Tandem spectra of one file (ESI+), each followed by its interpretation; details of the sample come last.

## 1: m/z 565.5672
310.3091/999
282.2784/790 [C18H36NO+]
281.2954/337 [C18H37N2+]
309.3257/309 [C20H41N2+]
283.2828/231
299.3052/220 [C18H39N2O+]
327.3379/212 [C20H43N2O+]
311.3138/96
137.0461/77
504.8817/59
271.0277/55
ID: C36H73N2O2+; most likely C36H72N2O2 as [M+H]+. No structure assigned. Confidence 0.99. It comes off at 89 s.
Chance of each structure for C36H72N2O2 [M+H]+: N-[2-(hexadecanoylamino)ethyl]octadecanamide, CCCCCCCCCCCCCCCCCC(=O)NCCNC(=O)CCCCCCCCCCCCCCC, p=0.56 | not listed, p=0.44

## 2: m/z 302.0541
126.0549/999 [C6H8NO2+]
138.0550/928 [C7H8NO2+]
186.0762/690
84.0446/538 [C4H6NO+]
168.0651/398
284.0420/269
144.0659/225 [C6H10NO3+]
127.0585/68
283.8307/54
139.0590/53
130.1052/45
98.0596/45 [C5H8NO+]
ID: C8H16NO9S+; most likely C8H15NO9S as [M+H]+. No structure assigned. Confidence 0.74. It comes off at 101 s.
Chance of each structure for C8H15NO9S [M+H]+: N-Acetylglucosamine 6-sulfate, CC(=O)NC1C(O)OC(COS(=O)(=O)O)C(O)C1O, p=0.42 | not listed, p=0.58

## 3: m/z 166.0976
124.0870/999 [C6H10N3+ (loss of C2H2O)]
120.0808/585
166.0976/195 [C8H12N3O+ (precursor)]
125.0711/95 [C6H9N2O+ (loss of C2H3N)]
125.0908/74
121.0842/63
131.0491/27
83.0606/23
103.0540/23
125.0828/18
107.0603/12
125.1077/11
ID: C8H12N3O+; most likely C8H11N3O as [M+H]+. No structure assigned. Confidence 0.85. It comes off at 112 s.

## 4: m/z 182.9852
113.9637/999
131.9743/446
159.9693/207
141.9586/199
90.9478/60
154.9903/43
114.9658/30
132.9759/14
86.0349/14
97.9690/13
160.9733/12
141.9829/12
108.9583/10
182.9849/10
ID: Likely inorganic or metal-containing ion. Confidence 0.80. It comes off at 152 s.

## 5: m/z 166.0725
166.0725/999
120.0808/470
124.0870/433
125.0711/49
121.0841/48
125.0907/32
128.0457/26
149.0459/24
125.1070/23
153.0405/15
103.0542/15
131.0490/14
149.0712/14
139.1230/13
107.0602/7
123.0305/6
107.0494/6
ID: Best ion formula, uncertain: C6H8N5O+. It comes off at 162 s.

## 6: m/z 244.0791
244.0792/999 [C8H15NNaO6+ (precursor)]
123.0806/183 [C8H11O+]
116.0705/67 [C5H10NO2+]
138.0551/51 [C7H8NO2+]
186.0757/43 [C8H12NO4+ (loss of H3NaO2)]
126.0543/41 [C6H8NO2+]
226.0689/38 [C8H13NNaO5+ (loss of H2O)]
ID: Tentatively N-acetylglucosamine, CC(=O)NC1C(O)OC(CO)C(O)C1O or a related isomer (C8H15NO6, [M+Na]+). Confidence 0.67. It comes off at 165 s.

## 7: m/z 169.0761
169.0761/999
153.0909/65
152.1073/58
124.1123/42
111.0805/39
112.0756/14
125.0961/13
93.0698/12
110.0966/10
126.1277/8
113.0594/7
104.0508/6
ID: Small ions: 93.0698 C7H9+. It comes off at 175 s.

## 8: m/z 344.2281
89.0599/999 [C4H9O2+]
133.0859/706 [C6H13O3+]
327.2005/389 [C14H31O8+ (loss of NH3)]
177.1123/105 [C8H17O4+]
205.8425/58
198.8618/57
152.8369/49
90.0629/47
ID: [M+NH4]+ of C14H30O8; best candidate, uncertain: heptaethylene glycol, OCCOCCOCCOCCOCCOCCOCCO. Class: Organooxygen compounds. Confidence 0.66. It comes off at 177 s.
Chance of each structure for C14H30O8 [M+NH4]+: heptaethylene glycol, OCCOCCOCCOCCOCCOCCOCCO, p=0.66 | not listed, p=0.34

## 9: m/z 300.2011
89.0598/999 [C4H9O2+ (piece *CCOCCO)]
283.1751/618 [C12H27O7+ (loss of NH3)]
133.0858/561 [C6H13O3+ (piece *CCOCCOCCO)]
177.1125/145
284.1792/70
257.0656/56
90.0631/50
98.1094/45
ID: [M+NH4]+ of C12H26O7, probably Hexaethylene glycol, OCCOCCOCCOCCOCCOCCO. Class: Organooxygen compounds. Confidence 0.72. It comes off at 183 s.
Chance of each structure for C12H26O7 [M+NH4]+: Hexaethylene glycol, OCCOCCOCCOCCOCCOCCO, p=0.72 | not listed, p=0.28

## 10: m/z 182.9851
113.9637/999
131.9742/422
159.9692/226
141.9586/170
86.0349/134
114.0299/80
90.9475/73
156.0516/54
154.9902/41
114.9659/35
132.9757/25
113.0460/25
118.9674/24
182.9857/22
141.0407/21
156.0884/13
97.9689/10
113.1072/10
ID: Likely inorganic or metal-containing ion. Confidence 0.80. It comes off at 183 s.

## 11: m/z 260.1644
260.1642/999 [C16H22NO2+ (precursor)]
130.0652/542 [C9H8N+]
132.0114/106
123.0806/26 [C8H11O+]
ID: Best ion formula, uncertain: C16H22NO2+. Confidence 0.88. It comes off at 185 s.
Chance of each structure for C16H21NO2 [M+H]+: hexyl 2-(1H-indol-3-yl)acetate, CCCCCCOC(=O)Cc1c[nH]c2ccccc12, p=0.27 | pentyl 3-(1H-indol-3-yl)propanoate, CCCCCOC(=O)CCc1c[nH]c2ccccc12, p=0.03 | not listed, p=0.70

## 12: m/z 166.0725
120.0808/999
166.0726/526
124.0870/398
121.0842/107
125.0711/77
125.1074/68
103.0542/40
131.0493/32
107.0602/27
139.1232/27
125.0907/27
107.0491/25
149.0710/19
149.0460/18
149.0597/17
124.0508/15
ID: Best ion formula, uncertain: C6H8N5O+. Some main peaks are unassigned, so the spectrum may be mixed. It comes off at 193 s.

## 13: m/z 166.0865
120.0808/999 [C8H10N+ (loss of CH2O2)]
124.0870/363
121.0842/127
125.0710/110
125.1073/93
125.0906/41
149.0707/41
103.0542/40 [C8H7+ (loss of CH5NO2)]
131.0493/37
139.1231/28
107.0606/27
83.0605/26
124.0507/19
84.0445/11
ID: Tentatively Phenylalanine, NC(Cc1ccccc1)C(=O)O or a related isomer (C9H11NO2, [M+H]+). Class: Carboxylic acids and derivatives. Confidence 0.67. It comes off at 193 s.
Chance of each structure for C9H11NO2 [M+H]+: Phenylalanine, NC(Cc1ccccc1)C(=O)O, p=0.44 | not listed, p=0.56

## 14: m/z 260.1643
260.1645/999 [C16H22NO2+ (precursor)]
130.0653/198 [C9H8N+]
132.0115/24
123.0797/22 [C8H11O+]
98.0284/17
ID: Best ion formula, uncertain: C16H22NO2+. Confidence 0.80. It comes off at 201 s.
Chance of each structure for C16H21NO2 [M+H]+: hexyl 2-(1H-indol-3-yl)acetate, CCCCCCOC(=O)Cc1c[nH]c2ccccc12, p=0.26 | not listed, p=0.74

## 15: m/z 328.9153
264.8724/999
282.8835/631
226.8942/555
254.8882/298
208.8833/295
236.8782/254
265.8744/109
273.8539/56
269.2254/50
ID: Likely inorganic or metal-containing ion. Confidence 0.80. It comes off at 203 s.

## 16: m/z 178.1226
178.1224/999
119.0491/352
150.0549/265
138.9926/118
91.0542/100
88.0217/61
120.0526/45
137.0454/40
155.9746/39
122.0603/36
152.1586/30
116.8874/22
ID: Composition C11H16NO+; not identified further. It comes off at 205 s.

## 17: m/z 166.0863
120.0807/999 [C8H10N+ (loss of CH2O2)]
124.0869/260
121.0842/144
125.0709/115
125.1073/74
131.0491/38
107.0602/38
103.0541/35
166.0859/32 [C9H12NO2+ (precursor)]
139.1230/29
83.0605/28
149.0710/26
125.0903/21
107.0491/10
ID: Tentatively Phenylalanine, NC(Cc1ccccc1)C(=O)O or a related isomer (C9H11NO2, [M+H]+). Class: Carboxylic acids and derivatives. Confidence 0.68. It comes off at 208 s.
Chance of each structure for C9H11NO2 [M+H]+: Phenylalanine, NC(Cc1ccccc1)C(=O)O, p=0.45 | not listed, p=0.55

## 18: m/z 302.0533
126.0549/999 [C6H8NO2+]
84.0445/615 [C4H6NO+]
138.0551/526 [C7H8NO2+]
186.0761/376
284.0427/201 [C8H14NO8S+ (loss of H2O)]
168.0656/192
164.1070/138
123.0804/117 [C8H11O+]
144.0652/60 [C6H10NO3+]
284.2011/56
109.0283/45 [C6H5O2+]
224.0223/39
187.0793/38
127.0581/33
226.1594/31
85.0477/30
98.0601/29
289.8906/28
106.8631/27
108.0447/27
ID: C8H16NO9S+; most likely C8H15NO9S as [M+H]+. No structure assigned. Confidence 0.74. It comes off at 209 s.
Chance of each structure for C8H15NO9S [M+H]+: N-Acetylglucosamine 6-sulfate, CC(=O)NC1C(O)OC(COS(=O)(=O)O)C(O)C1O, p=0.36 | not listed, p=0.64

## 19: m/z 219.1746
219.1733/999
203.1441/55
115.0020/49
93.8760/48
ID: Composition C15H23O+; not identified further. A better scan would help confirm this. It comes off at 210 s.

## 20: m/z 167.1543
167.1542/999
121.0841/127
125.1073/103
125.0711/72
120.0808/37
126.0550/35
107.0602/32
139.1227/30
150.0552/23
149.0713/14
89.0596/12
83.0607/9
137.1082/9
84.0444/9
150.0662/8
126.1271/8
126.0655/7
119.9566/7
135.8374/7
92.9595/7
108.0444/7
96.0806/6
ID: Composition C10H19N2+; not identified further. A better scan would help confirm this. It comes off at 211 s.

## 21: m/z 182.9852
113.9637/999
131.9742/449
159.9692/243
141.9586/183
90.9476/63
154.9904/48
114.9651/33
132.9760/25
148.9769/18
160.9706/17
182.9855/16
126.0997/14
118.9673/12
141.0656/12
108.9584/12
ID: Likely inorganic or metal-containing ion. Confidence 0.80. It comes off at 214 s.

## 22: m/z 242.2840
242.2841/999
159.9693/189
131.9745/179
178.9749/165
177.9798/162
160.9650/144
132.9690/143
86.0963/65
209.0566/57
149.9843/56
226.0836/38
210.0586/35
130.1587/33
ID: Likely inorganic or metal-containing ion. Confidence 0.80. It comes off at 219 s.

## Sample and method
Species: Homo sapiens
Mass spectrometer: Q Exactive
Preparation in this study: Methanol sputum extracts re-extracted with water/methanol 4:1, centrifuged; Vanquish UHPLC, Kinetex HILIC column, Q Exactive, positive mode, DDA MS/MS.
Method: HILIC positive DDA Q Exactive
Clinical group: cystic fibrosis
Extract: methanol, then water/methanol 4:1
Treatment: tobramycin
Material: sputum
Aspergillus reads: absent
Study: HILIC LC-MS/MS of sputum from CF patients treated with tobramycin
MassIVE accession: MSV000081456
